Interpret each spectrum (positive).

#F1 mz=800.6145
strong (>30%): 659.581 659.610 [C40H84O4P+ (loss of C5H3NO4)] 660.593 [C42H78NO4+ (loss of C3H9O4P)]
medium (5-30%): 109.100 397.363 440.720 661.574 [C42H77O5+ (loss of C3H10NO3P)] 661.611 [C43H81O4+ (loss of C2H6NO4P)] 800.625 [C45H87NO8P+ (precursor)]
weak (<5%): 383.367
Ion formula C45H87NO8P+; adduct and structure open. (p = 0.99). RT = 5.6 min Collision energy 20.

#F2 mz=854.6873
strong (>30%): 397.383 [C29H49+]
medium (5-30%): 135.120 161.129 175.147 [C13H19+] 257.226 [C19H29+] 395.367 [C29H47+] 396.368 398.381 423.283 423.380
Likely formula C53H88O7 ([M+NH4]+, ion C53H92NO7+). This scan alone may not settle the call. (p = 0.93). RT = 5.6 min Collision energy 20.
Candidates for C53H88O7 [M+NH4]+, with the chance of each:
  0.26 CCC=CCC=CCC=CCCCCCCCC(=O)OCC1OC(OC2CCC3(C)C(=CCC4C3CCC3(C)C(C(C)CCC(CC)C(C)C)CCC43)C2)C(O)C(O)C1O
  0.04 CCCCCCC=CCC=CCCCCCCCC(=O)OCC1OC(OC2CCC3(C)C(=CCC4C3CCC3(C)C(C(C)C=CC(C)C(C)C)CCC43)C2)C(O)C(O)C1O
  0.70 something else

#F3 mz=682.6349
strong (>30%): 664.622 [C42H82NO4+ (loss of H2O)] 665.622 682.637 [C42H84NO5+ (precursor)]
medium (5-30%): 245.228 [C18H29+] 262.252 [C18H32N+] 263.256 280.249 280.261 298.277 646.614 [C42H80NO3+ (loss of 2 H2O)]
Likely formula C42H83NO5 ([M+H]+, ion C42H84NO5+). (p = 0.84). RT = 5.6 min Collision energy 20.

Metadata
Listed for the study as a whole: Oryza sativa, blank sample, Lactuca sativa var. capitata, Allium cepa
Instrument: Waters Xevo G2 Q-Tof
Sample: growth med: soil (promix and vermiculite); cultivar: Trevino; organism: Cichorium intybus; tissue: leaf, stem
Study: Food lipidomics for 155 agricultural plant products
